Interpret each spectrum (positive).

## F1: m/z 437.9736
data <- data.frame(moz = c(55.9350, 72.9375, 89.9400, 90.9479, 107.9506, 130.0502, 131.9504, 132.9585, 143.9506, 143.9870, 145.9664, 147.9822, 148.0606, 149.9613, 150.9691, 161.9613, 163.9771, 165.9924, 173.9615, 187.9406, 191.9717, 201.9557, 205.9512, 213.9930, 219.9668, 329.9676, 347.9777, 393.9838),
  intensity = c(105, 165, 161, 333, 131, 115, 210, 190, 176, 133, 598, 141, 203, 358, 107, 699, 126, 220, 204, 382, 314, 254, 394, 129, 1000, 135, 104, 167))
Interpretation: Likely inorganic or metal-containing ion. Eluted at 0.8 min.

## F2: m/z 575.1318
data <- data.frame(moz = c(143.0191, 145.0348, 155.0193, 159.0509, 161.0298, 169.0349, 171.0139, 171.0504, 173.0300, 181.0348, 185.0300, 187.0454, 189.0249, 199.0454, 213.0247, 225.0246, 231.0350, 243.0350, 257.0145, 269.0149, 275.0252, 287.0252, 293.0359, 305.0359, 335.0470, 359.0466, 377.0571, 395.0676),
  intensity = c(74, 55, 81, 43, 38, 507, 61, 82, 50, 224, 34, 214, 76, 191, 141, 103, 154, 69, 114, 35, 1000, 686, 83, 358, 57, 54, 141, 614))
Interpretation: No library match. Candidate ion formulas, none certain: C17H27N4O18+ 0.26; C27H28O12P+ 0.20. Losses from the precursor: C6H12O6 to 395.0676. Eluted at 0.7 min.

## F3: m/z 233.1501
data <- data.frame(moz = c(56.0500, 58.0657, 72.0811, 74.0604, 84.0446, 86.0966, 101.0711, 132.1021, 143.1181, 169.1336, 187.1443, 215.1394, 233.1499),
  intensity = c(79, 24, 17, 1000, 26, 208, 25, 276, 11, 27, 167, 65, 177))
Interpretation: C10H21N2O4+; most likely C10H20N2O4 as [M+H]+. No structure assigned. Likely class: Carboxylic acids and derivatives. Eluted at 1.0 min.
Candidates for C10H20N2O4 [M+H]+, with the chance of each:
- Threonylleucine, CC(C)CC(NC(=O)C(N)C(C)O)C(=O)O (30%)
- Thr-Ile, CCC(C)C(NC(=O)C(N)C(C)O)C(=O)O (10%)
- something else (60%)
Fragment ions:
- 56.0500 C3H6N+
- 74.0604 C3H8NO+
- 86.0966 C5H12N+
- 132.1021 C6H14NO2+
- 187.1443 C9H19N2O2+ (CH2O2 lost)
- 215.1394 C10H19N2O3+ (H2O lost)
- 233.1499 C10H21N2O4+ (precursor)

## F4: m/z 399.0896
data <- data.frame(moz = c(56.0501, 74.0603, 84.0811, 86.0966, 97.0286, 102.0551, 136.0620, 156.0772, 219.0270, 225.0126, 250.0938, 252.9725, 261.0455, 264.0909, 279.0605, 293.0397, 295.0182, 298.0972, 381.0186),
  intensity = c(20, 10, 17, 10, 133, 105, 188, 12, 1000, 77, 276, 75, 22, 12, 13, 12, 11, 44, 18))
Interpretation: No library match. Candidate ion formulas, none certain: C13H15N6O9+ 0.20. Losses from the precursor: C6H12O6 to 219.0270. By mass alone: 136.0620 C5H6N5+, 102.0551 C4H8NO2+, 97.0286 C5H5O2+. Often a marker: 136.0620 (protonated adenine); isomers are possible. Eluted at 0.6 min.

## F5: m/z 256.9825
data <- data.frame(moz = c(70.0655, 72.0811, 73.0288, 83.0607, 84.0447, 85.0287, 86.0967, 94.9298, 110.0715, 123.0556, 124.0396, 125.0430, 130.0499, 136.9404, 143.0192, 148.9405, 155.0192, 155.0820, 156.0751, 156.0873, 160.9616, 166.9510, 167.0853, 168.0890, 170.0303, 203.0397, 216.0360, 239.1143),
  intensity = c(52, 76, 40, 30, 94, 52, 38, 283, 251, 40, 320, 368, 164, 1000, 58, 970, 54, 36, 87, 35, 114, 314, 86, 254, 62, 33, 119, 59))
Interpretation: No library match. Formula: undetermined. Losses from the precursor: C6H10O5 to 94.9298. Eluted at 0.6 min.

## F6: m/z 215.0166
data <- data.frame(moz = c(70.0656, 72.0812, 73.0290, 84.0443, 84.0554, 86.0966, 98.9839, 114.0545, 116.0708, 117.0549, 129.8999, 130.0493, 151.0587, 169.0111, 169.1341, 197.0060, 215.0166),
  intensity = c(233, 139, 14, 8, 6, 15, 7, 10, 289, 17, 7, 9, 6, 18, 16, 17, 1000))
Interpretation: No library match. Formula: undetermined. Eluted at 0.8 min.

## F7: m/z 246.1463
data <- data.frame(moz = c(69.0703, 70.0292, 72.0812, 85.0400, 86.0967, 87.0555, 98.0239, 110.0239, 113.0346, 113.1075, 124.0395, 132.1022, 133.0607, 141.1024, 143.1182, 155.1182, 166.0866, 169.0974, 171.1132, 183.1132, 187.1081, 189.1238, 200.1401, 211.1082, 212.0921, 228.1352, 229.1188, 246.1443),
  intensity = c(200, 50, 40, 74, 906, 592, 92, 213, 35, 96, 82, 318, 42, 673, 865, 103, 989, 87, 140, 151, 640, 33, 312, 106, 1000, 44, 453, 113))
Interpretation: Ion formula C10H20N3O4+; adduct and structure open. Eluted at 1.0 min.
Fragment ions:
- 69.0703 C5H9+
- 70.0292 C3H4NO+
- 72.0812 C4H10N+
- 85.0400 C3H5N2O+
- 86.0967 C5H12N+
- 87.0555 C3H7N2O+
- 98.0239 C4H4NO2+
- 110.0239 C5H4NO2+
- 113.1075 C6H13N2+
- 124.0395 C6H6NO2+
- 132.1022 C6H14NO2+
- 133.0607 C4H9N2O3+
- 141.1024 C7H13N2O+
- 143.1182 C7H15N2O+
- 155.1182 C8H15N2O+ (C2H5NO3 lost)
- 166.0866 C9H12NO2+ (CH8N2O2 lost)
- 169.0974 C8H13N2O2+ (C2H7NO2 lost)
- 171.1132 C8H15N2O2+ (C2H5NO2 lost)
- 183.1132 C9H15N2O2+ (CH5NO2 lost)
- 187.1081 C8H15N2O3+ (C2H5NO lost)
- 200.1401 C9H18N3O2+ (CH2O2 lost)
- 211.1082 C10H15N2O3+ (H2O + NH3 lost)
- 228.1352 C10H18N3O3+ (H2O lost)
- 229.1188 C10H17N2O4+ (NH3 lost)
- 246.1443 C10H20N3O4+ (precursor)

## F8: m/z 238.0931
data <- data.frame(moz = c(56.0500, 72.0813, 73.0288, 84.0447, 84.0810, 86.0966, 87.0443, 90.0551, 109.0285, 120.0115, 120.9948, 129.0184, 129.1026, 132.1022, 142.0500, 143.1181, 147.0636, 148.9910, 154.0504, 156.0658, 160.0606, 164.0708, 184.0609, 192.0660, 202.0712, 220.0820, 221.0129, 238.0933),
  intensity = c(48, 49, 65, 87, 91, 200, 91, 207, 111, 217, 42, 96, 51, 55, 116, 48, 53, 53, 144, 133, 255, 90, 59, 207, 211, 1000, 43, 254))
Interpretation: C8H16NO7+; most likely C8H15NO7 as [M+H]+. No structure assigned. Eluted at 0.8 min.
Candidates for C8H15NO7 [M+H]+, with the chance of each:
- 2-(2,3,4,5,6-pentahydroxyhexylideneamino)acetic acid, O=C(O)CN=CC(O)C(O)C(O)C(O)CO (7%)
- CC(NC(=O)C(O)C(O)C(O)CO)C(=O)O (in silico) (6%)
- O=CC(NCC(=O)O)C(O)C(O)C(O)CO (6%)
- something else (81%)
Fragment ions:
- 56.0500 C3H6N+
- 72.0813 C4H10N+
- 73.0288 C3H5O2+
- 84.0447 C4H6NO+
- 84.0810 C5H10N+
- 86.0966 C5H12N+
- 87.0443 C4H7O2+
- 90.0551 C3H8NO2+
- 109.0285 C6H5O2+
- 129.0184 C5H5O4+
- 132.1022 C6H14NO2+
- 142.0500 C6H8NO3+ (C2H8O4 lost)
- 154.0504 C7H8NO3+ (CH8O4 lost)
- 156.0658 C7H10NO3+ (CH6O4 lost)
- 160.0606 C6H10NO4+ (C2H6O3 lost)
- 184.0609 C8H10NO4+ (3 H2O lost)
- 202.0712 C8H12NO5+ (2 H2O lost)
- 220.0820 C8H14NO6+ (H2O lost)
- 238.0933 C8H16NO7+ (precursor)

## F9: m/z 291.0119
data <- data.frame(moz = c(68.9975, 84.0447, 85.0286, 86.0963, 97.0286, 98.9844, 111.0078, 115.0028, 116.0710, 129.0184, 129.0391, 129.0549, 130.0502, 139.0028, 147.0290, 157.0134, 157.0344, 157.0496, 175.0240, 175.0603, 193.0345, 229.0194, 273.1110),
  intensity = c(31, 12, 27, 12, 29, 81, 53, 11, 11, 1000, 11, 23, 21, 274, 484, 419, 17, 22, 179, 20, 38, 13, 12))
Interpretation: C6H12O11P+; most likely C6H11O11P as [M+H]+. No structure assigned. Eluted at 0.8 min.
Fragment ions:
- 98.9844 H4O4P+
- 111.0078 C5H3O3+
- 129.0184 C5H5O4+
- 147.0290 C5H7O5+
- 157.0134 C6H5O5+

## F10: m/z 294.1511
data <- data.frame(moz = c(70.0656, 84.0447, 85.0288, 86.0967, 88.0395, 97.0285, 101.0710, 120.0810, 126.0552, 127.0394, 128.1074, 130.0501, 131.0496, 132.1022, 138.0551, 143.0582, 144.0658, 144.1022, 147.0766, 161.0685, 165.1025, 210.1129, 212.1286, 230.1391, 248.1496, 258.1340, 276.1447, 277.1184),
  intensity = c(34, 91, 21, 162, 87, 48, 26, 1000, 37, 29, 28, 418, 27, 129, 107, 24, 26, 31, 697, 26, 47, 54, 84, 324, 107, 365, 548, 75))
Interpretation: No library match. Formula: undetermined. By mass alone: 138.0551 C7H8NO2+, 132.1022 C6H14NO2+, 120.0810 C8H10N+, 88.0395 C3H6NO2+, 86.0967 C5H12N+, 84.0447 C4H6NO+. Often a marker: 120.0810 (phenylalanine immonium), 86.0967 (leucine or isoleucine immonium); isomers are possible. Eluted at 0.9 min.

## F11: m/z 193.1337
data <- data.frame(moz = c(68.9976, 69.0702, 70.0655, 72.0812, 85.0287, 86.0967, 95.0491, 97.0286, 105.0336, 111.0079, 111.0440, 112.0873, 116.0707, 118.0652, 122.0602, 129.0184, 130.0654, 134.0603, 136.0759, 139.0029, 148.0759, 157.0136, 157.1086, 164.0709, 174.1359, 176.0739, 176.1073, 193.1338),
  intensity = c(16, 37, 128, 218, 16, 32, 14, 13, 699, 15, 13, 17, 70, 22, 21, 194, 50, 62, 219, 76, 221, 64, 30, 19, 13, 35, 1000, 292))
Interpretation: Likely Aminobutyl benzamide, NCCCCNC(=O)c1ccccc1 (C11H16N2O, [M+H]+). Eluted at 1.1 min.
Candidates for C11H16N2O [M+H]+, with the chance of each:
- Aminobutyl benzamide, NCCCCNC(=O)c1ccccc1 (72%)
- something else (28%)
Fragment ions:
- 70.0655 C4H8N+
- 72.0812 C4H10N+ (piece *CCCCN)
- 105.0336 C7H5O+ benzoyl
- 130.0654 C9H8N+ (C2H9NO lost)
- 134.0603 C8H8NO+ (piece *CNC(=O)c1ccccc1)
- 136.0759 C8H10NO+ (piece *CNC(=O)c1ccccc1)
- 148.0759 C9H10NO+ (C2H7N lost)
- 176.1073 C11H14NO+ (NH3 lost)
- 193.1338 C11H17N2O+ (precursor)

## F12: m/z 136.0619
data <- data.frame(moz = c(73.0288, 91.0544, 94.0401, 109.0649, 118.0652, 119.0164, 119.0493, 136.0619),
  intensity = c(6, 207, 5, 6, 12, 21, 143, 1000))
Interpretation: Ion formula C5H6N5+; adduct and structure open. Eluted at 0.8 min.

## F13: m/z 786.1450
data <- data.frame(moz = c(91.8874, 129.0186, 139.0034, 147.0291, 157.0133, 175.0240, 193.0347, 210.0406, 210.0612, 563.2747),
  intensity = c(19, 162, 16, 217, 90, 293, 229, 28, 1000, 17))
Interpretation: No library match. Formula: undetermined. By mass alone: 157.0133 C6H5O5+, 147.0291 C5H7O5+, 129.0186 C5H5O4+. Eluted at 0.9 min.

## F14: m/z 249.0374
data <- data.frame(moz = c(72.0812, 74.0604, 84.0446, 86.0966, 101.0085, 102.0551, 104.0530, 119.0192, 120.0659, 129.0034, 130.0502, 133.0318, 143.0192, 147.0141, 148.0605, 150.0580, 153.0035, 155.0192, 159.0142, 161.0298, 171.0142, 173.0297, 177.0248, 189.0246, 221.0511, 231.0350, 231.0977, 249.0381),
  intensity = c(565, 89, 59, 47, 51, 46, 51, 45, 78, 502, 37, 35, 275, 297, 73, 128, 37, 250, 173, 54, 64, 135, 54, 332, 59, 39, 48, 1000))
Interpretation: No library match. Formula: undetermined. By mass alone: 130.0502 C5H8NO3+, 120.0659 C4H10NO3+, 102.0551 C4H8NO2+, 84.0446 C4H6NO+, 74.0604 C3H8NO+, 72.0812 C4H10N+. Eluted at 0.7 min.

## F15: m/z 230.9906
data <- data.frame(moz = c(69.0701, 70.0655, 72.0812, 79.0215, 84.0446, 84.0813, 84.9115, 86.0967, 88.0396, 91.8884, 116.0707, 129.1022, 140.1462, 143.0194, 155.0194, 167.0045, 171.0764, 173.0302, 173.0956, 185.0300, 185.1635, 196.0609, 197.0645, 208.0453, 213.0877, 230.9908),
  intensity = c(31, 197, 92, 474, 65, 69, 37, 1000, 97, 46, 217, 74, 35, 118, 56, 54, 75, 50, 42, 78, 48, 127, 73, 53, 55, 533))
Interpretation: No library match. Formula: undetermined. Eluted at 0.7 min.

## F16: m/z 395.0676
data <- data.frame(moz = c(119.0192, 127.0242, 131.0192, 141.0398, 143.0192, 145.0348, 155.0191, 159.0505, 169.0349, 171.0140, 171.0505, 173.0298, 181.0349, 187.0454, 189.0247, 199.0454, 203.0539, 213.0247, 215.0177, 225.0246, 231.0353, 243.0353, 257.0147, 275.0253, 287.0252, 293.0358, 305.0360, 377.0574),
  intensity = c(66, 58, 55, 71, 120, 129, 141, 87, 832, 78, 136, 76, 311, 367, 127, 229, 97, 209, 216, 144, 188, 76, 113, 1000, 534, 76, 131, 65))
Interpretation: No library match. Candidate ion formulas, none certain: C11H15N4O12+ 0.11. Eluted at 0.7 min.

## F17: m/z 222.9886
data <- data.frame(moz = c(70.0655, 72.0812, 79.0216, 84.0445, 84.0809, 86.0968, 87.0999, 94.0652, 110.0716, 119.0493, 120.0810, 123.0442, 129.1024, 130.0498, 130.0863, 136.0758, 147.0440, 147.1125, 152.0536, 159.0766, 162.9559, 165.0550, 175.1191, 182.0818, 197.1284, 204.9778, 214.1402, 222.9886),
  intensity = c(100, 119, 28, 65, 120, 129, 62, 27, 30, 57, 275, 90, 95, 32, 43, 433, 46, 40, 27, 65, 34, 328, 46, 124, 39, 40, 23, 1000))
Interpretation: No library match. Formula: undetermined. Eluted at 0.7 min.

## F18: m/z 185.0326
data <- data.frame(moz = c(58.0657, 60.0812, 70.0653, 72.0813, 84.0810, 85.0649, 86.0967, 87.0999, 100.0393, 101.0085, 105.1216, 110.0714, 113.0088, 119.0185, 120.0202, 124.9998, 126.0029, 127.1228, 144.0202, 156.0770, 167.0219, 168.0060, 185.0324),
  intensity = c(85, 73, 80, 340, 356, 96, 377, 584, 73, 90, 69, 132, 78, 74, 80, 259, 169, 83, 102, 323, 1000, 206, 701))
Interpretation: Likely Glutamine, NC(=O)CCC(N)C(=O)O (C5H10N2O3, [M+K]+). This ion alone may not settle the call. Eluted at 0.6 min.
Fragment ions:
- 58.0657 C3H8N+
- 60.0812 C3H10N+
- 70.0653 C4H8N+
- 72.0813 C4H10N+
- 85.0649 C5H9O+ (HKN2O2 lost)
- 100.0393 C4H6NO2+ (CH4KNO lost)
- 124.9998 C4H6KO2+ (CH4N2O lost)
- 167.0219 C5H8KN2O2+ (H2O lost)
- 168.0060 C5H7KNO3+ (NH3 lost)
- 185.0324 C5H10KN2O3+ (precursor)

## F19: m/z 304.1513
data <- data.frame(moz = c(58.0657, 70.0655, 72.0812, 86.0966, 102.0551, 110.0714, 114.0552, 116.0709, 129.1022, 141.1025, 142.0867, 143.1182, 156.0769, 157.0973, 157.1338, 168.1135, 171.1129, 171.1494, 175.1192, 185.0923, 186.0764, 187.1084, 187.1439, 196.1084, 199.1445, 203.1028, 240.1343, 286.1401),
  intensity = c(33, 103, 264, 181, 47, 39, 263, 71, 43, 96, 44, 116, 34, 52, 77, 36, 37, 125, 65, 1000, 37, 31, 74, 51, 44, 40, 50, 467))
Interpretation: Likely Nicotianamine, NC(CCNC(CCN1CCC1C(=O)O)C(=O)O)C(=O)O (C12H21N3O6, [M+H]+). Eluted at 0.7 min.
Candidates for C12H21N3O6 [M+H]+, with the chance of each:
- Nicotianamine, NC(CCNC(CCN1CCC1C(=O)O)C(=O)O)C(=O)O (72%)
- something else (28%)
Fragment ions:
- 70.0655 C4H8N+
- 72.0812 C4H10N+
- 86.0966 C5H12N+
- 102.0551 C4H8NO2+
- 114.0552 C5H8NO2+ (piece *CN1CCC1C(=O)O)
- 116.0709 C5H10NO2+ (piece *CN1CCC1C(=O)O)
- 129.1022 C6H13N2O+
- 141.1025 C7H13N2O+
- 142.0867 C7H12NO2+
- 143.1182 C7H15N2O+
- 157.0973 C7H13N2O2+
- 157.1338 C8H17N2O+
- 171.1494 C9H19N2O+
- 185.0923 C8H13N2O3+
- 187.1439 C9H19N2O2+
- 196.1084 C9H14N3O2+
- 199.1445 C10H19N2O2+
- 240.1343 C11H18N3O3+ (CH2O2 + H2O lost)
- 286.1401 C12H20N3O5+ (H2O lost)

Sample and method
Mass spectrometer: Q Exactive
Extract: methanol-water 1:1
Material: Tomato
Method: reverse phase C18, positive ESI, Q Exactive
Dataset: Burger ingredients common human diet
Tags: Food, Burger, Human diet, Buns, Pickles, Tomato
